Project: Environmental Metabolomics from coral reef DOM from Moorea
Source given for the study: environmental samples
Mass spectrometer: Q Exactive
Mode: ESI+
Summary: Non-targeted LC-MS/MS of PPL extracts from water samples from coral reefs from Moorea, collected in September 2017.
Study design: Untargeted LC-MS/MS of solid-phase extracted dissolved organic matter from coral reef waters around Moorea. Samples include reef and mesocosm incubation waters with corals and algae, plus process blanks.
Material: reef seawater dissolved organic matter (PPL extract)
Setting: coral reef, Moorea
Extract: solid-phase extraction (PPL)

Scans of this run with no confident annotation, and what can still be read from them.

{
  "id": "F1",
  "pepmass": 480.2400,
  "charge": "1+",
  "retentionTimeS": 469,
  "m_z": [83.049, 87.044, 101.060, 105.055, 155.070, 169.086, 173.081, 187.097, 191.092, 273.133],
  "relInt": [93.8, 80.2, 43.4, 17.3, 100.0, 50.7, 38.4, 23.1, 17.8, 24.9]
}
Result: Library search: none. Ranked ion formulas (unconfirmed): C28H34NO6+ (88% of fragment height); C23H39NNaO6S+ (95% of fragment height). Low-mass fragments fit 173.081 C8H13O4+, 169.086 C9H13O3+, 155.070 C8H11O3+, 105.055 C4H9O3+, 101.060 C5H9O2+, 87.044 C4H7O2+, 83.049 C5H7O+.

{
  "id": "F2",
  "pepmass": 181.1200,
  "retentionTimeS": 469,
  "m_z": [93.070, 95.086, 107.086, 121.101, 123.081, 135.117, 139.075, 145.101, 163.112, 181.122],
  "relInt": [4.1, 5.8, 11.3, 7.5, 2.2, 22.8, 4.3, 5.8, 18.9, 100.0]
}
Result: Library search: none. Formula: undetermined. Low-mass fragments fit 123.081 C8H11O+, 107.086 C8H11+.

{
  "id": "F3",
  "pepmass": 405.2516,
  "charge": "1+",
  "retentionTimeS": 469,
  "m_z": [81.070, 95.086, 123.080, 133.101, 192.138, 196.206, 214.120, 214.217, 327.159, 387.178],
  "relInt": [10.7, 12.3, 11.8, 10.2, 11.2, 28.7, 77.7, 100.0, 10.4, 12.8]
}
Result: Best ion formula, uncertain: C24H34N2NaO2+.
Fragment ions: 81.070 C6H9+; 95.086 C7H11+; 123.080 C8H11O+; 133.101 C10H13+; 192.138 C12H18NO+; 196.206 C13H26N+; 214.120 C12H17NNaO+; 214.217 C13H28NO+

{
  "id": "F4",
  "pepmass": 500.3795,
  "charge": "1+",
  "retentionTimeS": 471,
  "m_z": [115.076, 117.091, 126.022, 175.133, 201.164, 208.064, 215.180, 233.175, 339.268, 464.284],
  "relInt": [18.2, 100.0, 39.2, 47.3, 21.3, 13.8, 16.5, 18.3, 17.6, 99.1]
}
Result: Likely PPG (8), CC(O)COC(C)COC(C)COC(C)COC(C)COC(C)COC(C)COC(C)CO or a close isomer (C24H50O9, [M+NH4]+). Likely class: Organooxygen compounds.
Structure candidates for C24H50O9 [M+NH4]+, most likely first: PPG (8), CC(O)COC(C)COC(C)COC(C)COC(C)COC(C)COC(C)COC(C)CO (20%); something else (80%)
Fragment ions: 115.076 C6H11O2+; 117.091 C6H13O2+; 175.133 C9H19O3+; 201.164 C15H21+; 215.180 C16H23+; 233.175 C12H25O4+

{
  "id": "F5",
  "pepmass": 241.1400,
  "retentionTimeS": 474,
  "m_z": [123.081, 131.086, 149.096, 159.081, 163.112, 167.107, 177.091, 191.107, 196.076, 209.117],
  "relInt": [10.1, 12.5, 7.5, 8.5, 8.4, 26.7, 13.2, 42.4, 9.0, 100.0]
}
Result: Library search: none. Formula: undetermined.

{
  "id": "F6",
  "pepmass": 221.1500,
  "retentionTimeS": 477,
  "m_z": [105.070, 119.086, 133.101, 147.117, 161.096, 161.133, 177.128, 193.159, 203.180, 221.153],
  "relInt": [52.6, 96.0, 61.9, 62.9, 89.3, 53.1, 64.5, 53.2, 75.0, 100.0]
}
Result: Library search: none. Formula: undetermined.

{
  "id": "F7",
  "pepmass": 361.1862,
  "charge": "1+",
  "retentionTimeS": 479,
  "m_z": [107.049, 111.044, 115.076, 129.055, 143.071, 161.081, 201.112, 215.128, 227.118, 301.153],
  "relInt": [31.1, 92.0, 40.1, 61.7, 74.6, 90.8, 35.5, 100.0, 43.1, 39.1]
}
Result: C17H29O8+; most likely C17H28O8 as [M+H]+. No structure assigned.
Fragment ions: 107.049 C7H7O+; 111.044 C6H7O2+; 115.076 C6H11O2+; 129.055 C6H9O3+; 143.071 C7H11O3+; 161.081 C7H13O4+; 201.112 C10H17O4+; 215.128 C11H19O4+

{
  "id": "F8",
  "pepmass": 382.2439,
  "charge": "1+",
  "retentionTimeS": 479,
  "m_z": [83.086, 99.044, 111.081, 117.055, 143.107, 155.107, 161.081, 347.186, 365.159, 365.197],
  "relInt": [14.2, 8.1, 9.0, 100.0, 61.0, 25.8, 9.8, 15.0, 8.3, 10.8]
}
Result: C17H36NO8+; most likely C17H32O8 as [M+NH4]+. No structure assigned.
Fragment ions: 83.086 C6H11+; 99.044 C5H7O2+; 111.081 C7H11O+; 117.055 C5H9O3+; 143.107 C8H15O2+; 155.107 C9H15O2+; 161.081 C7H13O4+

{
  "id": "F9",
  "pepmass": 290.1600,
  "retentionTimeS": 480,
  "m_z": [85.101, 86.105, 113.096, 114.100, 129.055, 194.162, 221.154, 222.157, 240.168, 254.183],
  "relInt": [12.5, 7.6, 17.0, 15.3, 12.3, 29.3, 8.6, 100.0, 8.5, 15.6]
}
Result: Best ion formula, uncertain: C13H24NO6+. A better scan would help confirm this. Some main peaks are unassigned, so the spectrum may be mixed.

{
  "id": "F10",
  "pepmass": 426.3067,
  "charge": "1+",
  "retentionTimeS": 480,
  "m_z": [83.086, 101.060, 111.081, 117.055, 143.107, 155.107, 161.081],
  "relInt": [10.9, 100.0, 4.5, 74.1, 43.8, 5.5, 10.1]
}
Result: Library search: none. Ranked ion formulas (unconfirmed): C20H44NO8+ (83% of fragment height). If right, neutral C20H40O8, [M+NH4]+. If C20H44NO8+: fragment formulas: 161.081 C7H13O4+, 155.107 C9H15O2+, 143.107 C8H15O2+, 117.055 C5H9O3+, 111.081 C7H11O+, 101.060 C5H9O2+, 83.086 C6H11+.

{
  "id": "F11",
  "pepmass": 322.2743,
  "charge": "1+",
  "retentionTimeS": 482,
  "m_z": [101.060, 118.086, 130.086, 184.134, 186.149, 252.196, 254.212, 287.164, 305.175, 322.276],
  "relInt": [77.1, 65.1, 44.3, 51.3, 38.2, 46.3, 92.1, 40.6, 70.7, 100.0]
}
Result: C20H36NO2+; most likely C20H35NO2 as [M+H]+. No structure assigned.
Fragment ions: 101.060 C5H9O2+; 118.086 C5H12NO2+; 130.086 C6H12NO2+; 184.134 C10H18NO2+; 186.149 C10H20NO2+; 252.196 C15H26NO2+ (loss of C5H10); 254.212 C15H28NO2+ (loss of C5H8); 322.276 C20H36NO2+ (precursor)

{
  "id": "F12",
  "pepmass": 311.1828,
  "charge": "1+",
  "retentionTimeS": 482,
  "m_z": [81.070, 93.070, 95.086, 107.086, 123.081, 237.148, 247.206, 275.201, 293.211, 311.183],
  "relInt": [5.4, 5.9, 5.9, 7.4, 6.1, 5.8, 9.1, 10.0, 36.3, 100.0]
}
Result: C15H28NaO5+; most likely C15H28O5 as [M+Na]+. No structure assigned. Another ion of the same compound would help confirm this.
Fragment ions: 81.070 C6H9+; 93.070 C7H9+; 95.086 C7H11+; 107.086 C8H11+; 123.081 C8H11O+; 311.183 C15H28NaO5+ (precursor)

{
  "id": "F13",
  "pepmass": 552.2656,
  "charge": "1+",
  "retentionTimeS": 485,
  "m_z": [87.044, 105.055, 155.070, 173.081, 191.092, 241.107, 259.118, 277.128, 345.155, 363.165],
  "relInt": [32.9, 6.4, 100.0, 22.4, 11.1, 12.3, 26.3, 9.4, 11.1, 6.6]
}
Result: Likely CC(O)CC(=O)OC(C)CC(=O)OC(C)CC(=O)OC(C)CC(=O)OC(C)CC(=O)OC(C)CC(=O)O (C24H38O13, [M+NH4]+).
Structure candidates for C24H38O13 [M+NH4]+, most likely first: CC(O)CC(=O)OC(C)CC(=O)OC(C)CC(=O)OC(C)CC(=O)OC(C)CC(=O)OC(C)CC(=O)O (76%); something else (24%)
Fragment ions: 87.044 C4H7O2+; 105.055 C4H9O3+; 155.070 C8H11O3+; 173.081 C8H13O4+; 191.092 C8H15O5+; 241.107 C12H17O5+; 259.118 C12H19O6+; 277.128 C12H21O7+; 345.155 C16H25O8+; 363.165 C16H27O9+

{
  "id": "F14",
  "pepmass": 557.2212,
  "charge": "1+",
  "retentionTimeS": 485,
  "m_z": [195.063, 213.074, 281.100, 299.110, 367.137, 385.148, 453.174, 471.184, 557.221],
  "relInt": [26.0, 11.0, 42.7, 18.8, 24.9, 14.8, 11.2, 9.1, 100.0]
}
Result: Likely CC(O)CC(=O)OC(C)CC(=O)OC(C)CC(=O)OC(C)CC(=O)OC(C)CC(=O)OC(C)CC(=O)O (C24H38O13, [M+Na]+).
Structure candidates for C24H38O13 [M+Na]+, most likely first: CC(O)CC(=O)OC(C)CC(=O)OC(C)CC(=O)OC(C)CC(=O)OC(C)CC(=O)OC(C)CC(=O)O (79%); something else (21%)
Fragment ions: 195.063 C8H12NaO4+; 213.074 C8H14NaO5+; 281.100 C12H18NaO6+; 299.110 C12H20NaO7+; 367.137 C16H24NaO8+; 385.148 C16H26NaO9+; 453.174 C20H30NaO10+; 471.184 C20H32NaO11+ (loss of C4H6O2); 557.221 C24H38NaO13+ (precursor)

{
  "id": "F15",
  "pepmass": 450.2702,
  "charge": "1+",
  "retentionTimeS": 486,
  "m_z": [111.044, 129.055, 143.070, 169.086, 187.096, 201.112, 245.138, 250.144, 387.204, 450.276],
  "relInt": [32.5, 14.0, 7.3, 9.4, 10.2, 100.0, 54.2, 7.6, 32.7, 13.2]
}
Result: Best ion formula, uncertain: C21H40NO9+.
Fragment ions: 111.044 C6H7O2+; 129.055 C6H9O3+; 143.070 C7H11O3+; 169.086 C9H13O3+; 187.096 C9H15O4+; 201.112 C10H17O4+; 245.138 C12H21O5+
